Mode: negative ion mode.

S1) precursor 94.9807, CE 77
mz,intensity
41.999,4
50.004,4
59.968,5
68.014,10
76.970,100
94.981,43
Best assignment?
The ion is CH3O3S-. A better scan would help confirm this. Eluted at 19.3 min.
Possible structures for CH4O3S [M-H]- (probability): C=S(=O)(O)O (0.07); Methanesulfonic acid, CS(=O)(=O)O (0.06); hydroxymethanesulfinic acid, O=S(O)CO (0.03); something else (0.84)
Fragment ions: 94.981 = CH3O3S- (precursor); 76.970 = CHO2S- (H2O lost)

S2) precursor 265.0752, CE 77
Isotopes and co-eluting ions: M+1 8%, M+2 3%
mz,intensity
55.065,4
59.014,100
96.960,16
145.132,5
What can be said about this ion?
Best ion formula, uncertain: C10H17O6S-. Eluted at 19.3 min.
Fragment ions: 96.960 = HO4S-; 59.014 = C2H3O2-

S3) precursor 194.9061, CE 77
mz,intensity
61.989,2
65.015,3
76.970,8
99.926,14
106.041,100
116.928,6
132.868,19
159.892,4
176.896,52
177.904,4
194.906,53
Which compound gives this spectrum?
Likely inorganic or metal-containing ion. The spectrum may be mixed. Eluted at 19.3 min.

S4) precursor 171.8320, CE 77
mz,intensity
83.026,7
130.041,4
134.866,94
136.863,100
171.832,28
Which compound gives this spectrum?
Likely inorganic or metal-containing ion. A better scan would help confirm this. Eluted at 19.3 min.

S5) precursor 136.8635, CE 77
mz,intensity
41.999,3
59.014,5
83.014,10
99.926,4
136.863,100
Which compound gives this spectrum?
Likely inorganic or metal-containing ion. A better scan would help confirm this. Eluted at 19.3 min.

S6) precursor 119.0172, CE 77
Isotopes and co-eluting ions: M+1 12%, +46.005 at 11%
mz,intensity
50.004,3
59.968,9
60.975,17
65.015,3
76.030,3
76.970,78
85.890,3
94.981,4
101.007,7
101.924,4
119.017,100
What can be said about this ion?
Best ion formula, uncertain: C4H7O2S-. Likely class: Sulfonyls. Eluted at 19.3 min.
Fragment ions: 119.017 = C4H7O2S- (precursor); 101.007 = C4H5OS- (H2O lost); 76.970 = CHO2S- (C3H6 lost); 60.975 = CHOS- (C3H6O lost)

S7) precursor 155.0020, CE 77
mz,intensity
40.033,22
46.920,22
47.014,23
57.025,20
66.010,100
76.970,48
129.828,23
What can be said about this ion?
Best ion formula, uncertain: C3H7O5S-. A better scan would help confirm this. Eluted at 19.3 min.

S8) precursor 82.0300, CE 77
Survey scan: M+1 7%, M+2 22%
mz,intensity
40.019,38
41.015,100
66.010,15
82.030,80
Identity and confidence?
Best ion formula, uncertain: C4H4NO-. A better scan would help confirm this. Eluted at 19.3 min.

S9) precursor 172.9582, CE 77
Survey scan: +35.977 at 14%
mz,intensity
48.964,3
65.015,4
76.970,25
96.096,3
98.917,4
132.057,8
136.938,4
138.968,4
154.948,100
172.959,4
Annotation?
Best ion formula, uncertain: C2H5O5S2-. A better scan would help confirm this. Eluted at 19.3 min.
Fragment ions: 172.959 = C2H5O5S2- (precursor); 154.948 = C2H3O4S2- (H2O lost); 76.970 = CHO2S- (CH4O3S lost)

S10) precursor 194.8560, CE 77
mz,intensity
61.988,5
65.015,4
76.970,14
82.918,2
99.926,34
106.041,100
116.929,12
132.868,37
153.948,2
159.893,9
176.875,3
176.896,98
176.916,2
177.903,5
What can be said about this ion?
Likely inorganic or metal-containing ion. The spectrum may be mixed. Eluted at 19.3 min.

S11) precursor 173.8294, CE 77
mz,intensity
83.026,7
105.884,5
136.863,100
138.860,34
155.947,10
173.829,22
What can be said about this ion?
Likely inorganic or metal-containing ion. Eluted at 19.3 min.

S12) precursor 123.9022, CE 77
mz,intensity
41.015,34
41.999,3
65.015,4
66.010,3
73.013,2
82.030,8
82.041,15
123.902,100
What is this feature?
Unknown. The spectrum may be mixed. Eluted at 19.3 min.

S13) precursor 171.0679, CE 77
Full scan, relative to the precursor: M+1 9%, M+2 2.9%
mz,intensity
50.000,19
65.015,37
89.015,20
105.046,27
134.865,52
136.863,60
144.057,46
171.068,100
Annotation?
C9H7N4-; most likely C9H8N4 as [M-H]-. No structure assigned. Eluted at 19.3 min.

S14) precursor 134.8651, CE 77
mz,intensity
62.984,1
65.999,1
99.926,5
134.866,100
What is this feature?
Likely inorganic or metal-containing ion. A better scan would help confirm this. The spectrum may be mixed. Eluted at 19.3 min.

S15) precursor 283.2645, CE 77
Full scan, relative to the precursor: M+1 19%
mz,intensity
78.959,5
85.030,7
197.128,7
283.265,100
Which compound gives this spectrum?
The ion is C18H35O2-. Eluted at 19.3 min.

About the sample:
Instrument: Thermo Orbitrap Exploris 240
Run type: pooled QC
Sample metadata: material: Bacterial cells
Project: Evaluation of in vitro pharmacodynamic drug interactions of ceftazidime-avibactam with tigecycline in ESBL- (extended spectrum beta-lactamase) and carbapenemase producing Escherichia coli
